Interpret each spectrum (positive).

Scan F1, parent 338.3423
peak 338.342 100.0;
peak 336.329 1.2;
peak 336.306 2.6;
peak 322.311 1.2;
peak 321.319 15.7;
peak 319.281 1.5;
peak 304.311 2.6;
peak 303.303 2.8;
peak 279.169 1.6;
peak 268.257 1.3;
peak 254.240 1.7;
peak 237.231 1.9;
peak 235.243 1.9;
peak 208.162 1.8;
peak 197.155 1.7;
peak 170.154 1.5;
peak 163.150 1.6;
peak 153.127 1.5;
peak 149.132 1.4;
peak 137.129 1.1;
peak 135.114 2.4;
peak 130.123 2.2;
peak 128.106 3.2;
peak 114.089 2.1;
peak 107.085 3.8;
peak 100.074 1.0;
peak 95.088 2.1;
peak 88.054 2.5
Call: Ion formula probably C22H44NO+. Retention time: 8.7 min.

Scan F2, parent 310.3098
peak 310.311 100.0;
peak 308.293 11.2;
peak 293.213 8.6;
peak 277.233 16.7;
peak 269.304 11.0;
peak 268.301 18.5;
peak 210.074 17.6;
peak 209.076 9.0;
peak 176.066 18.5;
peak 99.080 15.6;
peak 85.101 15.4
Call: Ion formula probably C20H40NO+. May be an in-source fragment. Retention time: 8.8 min.

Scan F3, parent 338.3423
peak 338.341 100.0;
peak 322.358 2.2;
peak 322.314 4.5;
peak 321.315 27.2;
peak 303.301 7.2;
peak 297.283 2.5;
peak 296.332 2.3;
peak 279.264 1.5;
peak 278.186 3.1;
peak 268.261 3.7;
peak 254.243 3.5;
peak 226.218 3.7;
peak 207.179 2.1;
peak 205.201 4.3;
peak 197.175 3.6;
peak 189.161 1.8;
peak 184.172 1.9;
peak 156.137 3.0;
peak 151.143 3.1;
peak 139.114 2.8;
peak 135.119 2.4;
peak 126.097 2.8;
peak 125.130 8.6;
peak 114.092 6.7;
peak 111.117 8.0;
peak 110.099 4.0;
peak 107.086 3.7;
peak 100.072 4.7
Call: Likely the lipid FA 22:1 amide (C22H43NO, [M+H]+). Retention time: 8.8 min.

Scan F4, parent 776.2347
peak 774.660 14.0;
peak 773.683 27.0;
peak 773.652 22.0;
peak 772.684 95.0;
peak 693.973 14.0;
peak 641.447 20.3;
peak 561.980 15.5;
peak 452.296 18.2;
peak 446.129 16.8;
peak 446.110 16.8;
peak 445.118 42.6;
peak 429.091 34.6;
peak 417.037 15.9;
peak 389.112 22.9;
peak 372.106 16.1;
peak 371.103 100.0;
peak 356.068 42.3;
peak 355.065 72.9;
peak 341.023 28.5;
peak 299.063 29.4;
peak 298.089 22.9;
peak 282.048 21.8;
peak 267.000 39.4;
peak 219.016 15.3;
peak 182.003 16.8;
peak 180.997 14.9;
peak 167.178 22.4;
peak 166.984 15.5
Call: Reads as siloxane background ion. A better scan would help confirm this. Retention time: 8.8 min.

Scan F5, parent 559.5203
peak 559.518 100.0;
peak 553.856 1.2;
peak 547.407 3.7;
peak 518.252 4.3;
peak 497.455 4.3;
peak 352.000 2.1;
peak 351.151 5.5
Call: Ion formula C34H68N2NaO2+; adduct and structure open. This ion alone may not settle the call. Retention time: 8.8 min.

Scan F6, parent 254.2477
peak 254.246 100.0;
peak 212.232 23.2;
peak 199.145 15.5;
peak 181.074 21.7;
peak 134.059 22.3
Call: Ion formula probably C16H32NO+. A better scan would help confirm this. Retention time: 8.9 min.

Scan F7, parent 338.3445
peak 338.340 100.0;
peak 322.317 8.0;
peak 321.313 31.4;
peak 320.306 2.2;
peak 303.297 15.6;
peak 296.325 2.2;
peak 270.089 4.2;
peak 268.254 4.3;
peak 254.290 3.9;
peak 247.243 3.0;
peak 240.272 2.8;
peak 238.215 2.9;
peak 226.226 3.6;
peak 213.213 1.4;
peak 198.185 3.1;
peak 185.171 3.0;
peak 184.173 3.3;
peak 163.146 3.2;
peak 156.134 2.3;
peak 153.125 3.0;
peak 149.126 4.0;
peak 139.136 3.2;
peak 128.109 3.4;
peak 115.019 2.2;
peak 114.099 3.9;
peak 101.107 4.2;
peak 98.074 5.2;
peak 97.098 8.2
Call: Ion formula C22H44NO+; adduct and structure open. A better scan would help confirm this. Retention time: 9.0 min.

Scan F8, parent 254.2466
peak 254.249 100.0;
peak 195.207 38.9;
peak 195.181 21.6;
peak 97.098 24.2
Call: Ion formula probably C16H32NO+. A better scan would help confirm this. Retention time: 9.0 min.

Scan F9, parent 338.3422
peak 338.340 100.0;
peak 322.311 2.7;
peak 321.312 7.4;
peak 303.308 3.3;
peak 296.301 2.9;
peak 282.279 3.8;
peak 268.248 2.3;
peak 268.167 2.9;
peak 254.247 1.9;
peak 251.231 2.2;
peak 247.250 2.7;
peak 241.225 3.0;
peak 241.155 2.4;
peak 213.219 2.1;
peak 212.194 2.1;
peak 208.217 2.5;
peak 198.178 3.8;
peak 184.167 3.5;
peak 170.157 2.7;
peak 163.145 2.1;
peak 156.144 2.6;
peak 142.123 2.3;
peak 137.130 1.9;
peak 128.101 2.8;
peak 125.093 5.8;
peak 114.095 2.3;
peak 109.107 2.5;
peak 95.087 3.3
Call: Ion formula probably C22H44NO+. Retention time: 9.0 min.

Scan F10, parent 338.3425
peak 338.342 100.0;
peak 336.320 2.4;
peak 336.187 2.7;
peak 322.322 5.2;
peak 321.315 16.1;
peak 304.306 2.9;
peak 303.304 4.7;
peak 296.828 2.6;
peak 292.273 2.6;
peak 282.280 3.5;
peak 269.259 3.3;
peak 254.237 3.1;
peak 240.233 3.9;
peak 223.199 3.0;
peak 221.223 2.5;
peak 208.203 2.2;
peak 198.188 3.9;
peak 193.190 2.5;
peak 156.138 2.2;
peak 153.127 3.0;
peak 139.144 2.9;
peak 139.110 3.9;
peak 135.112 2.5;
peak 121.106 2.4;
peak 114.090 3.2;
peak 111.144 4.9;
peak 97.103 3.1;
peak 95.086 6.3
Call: Likely the lipid FA 22:1 amide (C22H43NO, [M+H]+). Retention time: 9.1 min.

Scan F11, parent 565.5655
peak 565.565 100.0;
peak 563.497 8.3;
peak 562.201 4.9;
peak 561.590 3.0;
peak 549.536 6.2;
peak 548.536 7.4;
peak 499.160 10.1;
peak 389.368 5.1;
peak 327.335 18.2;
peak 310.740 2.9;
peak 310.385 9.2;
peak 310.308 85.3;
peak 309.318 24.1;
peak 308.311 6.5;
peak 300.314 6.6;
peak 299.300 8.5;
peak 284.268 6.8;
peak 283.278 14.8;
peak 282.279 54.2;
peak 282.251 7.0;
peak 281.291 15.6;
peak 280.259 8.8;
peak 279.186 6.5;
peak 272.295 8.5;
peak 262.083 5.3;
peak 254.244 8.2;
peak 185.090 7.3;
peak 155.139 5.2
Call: Ion formula C36H73N2O2+; adduct and structure open. A better scan would help confirm this. Retention time: 9.1 min.

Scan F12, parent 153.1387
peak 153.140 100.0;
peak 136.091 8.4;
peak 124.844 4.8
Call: Ion formula probably C9H17N2+. A better scan would help confirm this. Retention time: 9.1 min.

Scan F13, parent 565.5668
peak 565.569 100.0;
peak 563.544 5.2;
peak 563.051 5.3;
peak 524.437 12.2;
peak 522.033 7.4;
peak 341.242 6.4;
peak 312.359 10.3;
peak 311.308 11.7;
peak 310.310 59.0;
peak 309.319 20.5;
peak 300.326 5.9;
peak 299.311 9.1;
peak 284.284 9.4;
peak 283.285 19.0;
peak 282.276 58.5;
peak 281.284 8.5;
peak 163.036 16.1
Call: Ion formula C36H73N2O2+; adduct and structure open. A better scan would help confirm this. Retention time: 9.1 min.

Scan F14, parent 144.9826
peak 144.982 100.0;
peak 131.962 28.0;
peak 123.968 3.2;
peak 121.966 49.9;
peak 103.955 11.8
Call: Reads as inorganic or metal-containing ion. Retention time: 9.1 min.

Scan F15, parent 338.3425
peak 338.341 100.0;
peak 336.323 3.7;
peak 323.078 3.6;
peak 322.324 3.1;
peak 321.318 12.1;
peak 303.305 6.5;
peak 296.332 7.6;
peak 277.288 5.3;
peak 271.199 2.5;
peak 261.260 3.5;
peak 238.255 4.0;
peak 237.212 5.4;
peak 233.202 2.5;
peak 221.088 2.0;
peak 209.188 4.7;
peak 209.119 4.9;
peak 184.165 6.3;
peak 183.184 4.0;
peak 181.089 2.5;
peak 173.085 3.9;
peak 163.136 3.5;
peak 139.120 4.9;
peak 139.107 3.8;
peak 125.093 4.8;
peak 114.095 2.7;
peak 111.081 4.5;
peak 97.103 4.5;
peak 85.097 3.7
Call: Ion formula C22H44NO+; adduct and structure open. A better scan would help confirm this. Retention time: 9.1 min.

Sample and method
Instrument: maXis
Run details: run type: blank; method: C18 reverse phase, ESI positive, maXis
Study: Children Saliva
